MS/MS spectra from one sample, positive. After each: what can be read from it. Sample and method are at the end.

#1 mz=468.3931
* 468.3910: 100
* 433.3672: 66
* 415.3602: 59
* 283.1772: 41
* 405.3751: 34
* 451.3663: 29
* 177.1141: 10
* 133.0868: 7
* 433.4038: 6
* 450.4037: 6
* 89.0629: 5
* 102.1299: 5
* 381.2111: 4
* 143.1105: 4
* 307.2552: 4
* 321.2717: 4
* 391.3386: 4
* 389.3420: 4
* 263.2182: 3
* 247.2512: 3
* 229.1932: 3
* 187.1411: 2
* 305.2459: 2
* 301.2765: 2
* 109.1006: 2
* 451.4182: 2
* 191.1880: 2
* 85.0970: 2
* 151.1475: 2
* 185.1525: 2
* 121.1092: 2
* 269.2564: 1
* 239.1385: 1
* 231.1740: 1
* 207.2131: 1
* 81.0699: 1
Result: Mass differences fit NH3 to 451.3663. Low-mass fragments fit 133.0868 C6H13O3+. Elutes at 3.0 min.

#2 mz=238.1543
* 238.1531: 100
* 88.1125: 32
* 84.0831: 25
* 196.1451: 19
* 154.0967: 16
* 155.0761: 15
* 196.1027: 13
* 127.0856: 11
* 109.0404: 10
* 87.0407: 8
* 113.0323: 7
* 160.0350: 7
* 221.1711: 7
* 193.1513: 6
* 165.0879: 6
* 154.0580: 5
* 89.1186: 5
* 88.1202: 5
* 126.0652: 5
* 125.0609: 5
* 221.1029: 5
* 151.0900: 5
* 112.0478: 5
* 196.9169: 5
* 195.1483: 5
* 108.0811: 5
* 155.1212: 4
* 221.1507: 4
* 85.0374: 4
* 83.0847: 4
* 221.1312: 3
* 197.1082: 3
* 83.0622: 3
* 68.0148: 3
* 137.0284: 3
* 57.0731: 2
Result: Mass differences fit C2H2O to 196.1451, HNCO to 195.1483. Low-mass fragments fit 125.0609 C7H9O2+, 108.0811 C7H10N+, 88.1125 C5H14N+, 83.0847 C6H11+. Elutes at 3.0 min.

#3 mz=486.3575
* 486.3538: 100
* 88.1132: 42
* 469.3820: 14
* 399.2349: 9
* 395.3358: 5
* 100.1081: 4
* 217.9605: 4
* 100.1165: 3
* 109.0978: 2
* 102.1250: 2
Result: Ion formula probably C28H49NNaO4+. This ion alone may not settle the call. Estimated probability 0.56. Elutes at 3.0 min.
Peaks:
88.1132 C5H14N+
486.3538 C28H49NNaO4+ (precursor)

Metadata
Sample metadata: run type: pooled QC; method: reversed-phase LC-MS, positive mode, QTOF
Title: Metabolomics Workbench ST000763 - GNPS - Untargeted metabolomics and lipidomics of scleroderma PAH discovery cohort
